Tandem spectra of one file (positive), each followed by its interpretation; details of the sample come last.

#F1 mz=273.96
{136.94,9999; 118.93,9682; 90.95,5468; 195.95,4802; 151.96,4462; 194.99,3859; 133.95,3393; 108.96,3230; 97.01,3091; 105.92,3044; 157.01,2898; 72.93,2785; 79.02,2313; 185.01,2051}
Likely inorganic or metal-containing ion. Confidence 0.80. Retention time: 503 s.

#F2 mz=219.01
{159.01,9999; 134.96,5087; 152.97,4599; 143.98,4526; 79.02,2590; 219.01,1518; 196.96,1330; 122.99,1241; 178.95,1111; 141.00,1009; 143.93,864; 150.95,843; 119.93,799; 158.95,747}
Likely inorganic or metal-containing ion. Confidence 0.80. Retention time: 479 s.

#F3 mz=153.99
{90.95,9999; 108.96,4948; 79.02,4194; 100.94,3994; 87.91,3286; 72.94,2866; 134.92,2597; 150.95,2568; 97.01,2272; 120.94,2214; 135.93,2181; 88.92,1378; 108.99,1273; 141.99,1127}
Likely inorganic or metal-containing ion. Confidence 0.80. Retention time: 480 s.

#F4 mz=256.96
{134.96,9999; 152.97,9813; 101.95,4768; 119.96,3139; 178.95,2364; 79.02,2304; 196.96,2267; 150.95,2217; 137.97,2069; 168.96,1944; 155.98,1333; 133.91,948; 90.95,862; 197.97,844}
Likely inorganic or metal-containing ion. Confidence 0.80. Retention time: 474 s.

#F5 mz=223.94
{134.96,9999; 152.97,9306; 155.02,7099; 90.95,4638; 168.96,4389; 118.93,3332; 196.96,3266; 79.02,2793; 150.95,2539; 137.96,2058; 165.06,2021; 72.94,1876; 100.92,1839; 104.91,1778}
Likely inorganic or metal-containing ion. This scan alone may not settle the call. Confidence 0.76. Retention time: 490 s.

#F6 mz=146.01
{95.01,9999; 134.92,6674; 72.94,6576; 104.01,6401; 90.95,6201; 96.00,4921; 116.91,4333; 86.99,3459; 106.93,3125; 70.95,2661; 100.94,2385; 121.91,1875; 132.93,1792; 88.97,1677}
Likely inorganic or metal-containing ion. This scan alone may not settle the call. Confidence 0.77. Retention time: 491 s.

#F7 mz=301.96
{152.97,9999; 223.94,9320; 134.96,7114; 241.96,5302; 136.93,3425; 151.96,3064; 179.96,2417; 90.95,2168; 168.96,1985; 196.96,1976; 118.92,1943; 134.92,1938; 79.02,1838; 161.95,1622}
Likely inorganic or metal-containing ion. Confidence 0.80. Retention time: 498 s.

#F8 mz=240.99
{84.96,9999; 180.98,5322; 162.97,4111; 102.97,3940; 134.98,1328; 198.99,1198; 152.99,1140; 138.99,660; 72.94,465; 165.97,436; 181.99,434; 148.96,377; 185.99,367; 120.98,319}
Likely inorganic or metal-containing ion. Confidence 0.80. Retention time: 508 s.

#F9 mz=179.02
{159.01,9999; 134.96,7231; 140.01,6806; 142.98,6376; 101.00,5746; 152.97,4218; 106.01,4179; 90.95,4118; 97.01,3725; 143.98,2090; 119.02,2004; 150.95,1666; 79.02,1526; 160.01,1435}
Likely inorganic or metal-containing ion. This scan alone may not settle the call. Confidence 0.74. Retention time: 503 s.

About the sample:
Acquired on: Maxis II HD Bruker q-TOF
Sample metadata: run type: standard
Dataset: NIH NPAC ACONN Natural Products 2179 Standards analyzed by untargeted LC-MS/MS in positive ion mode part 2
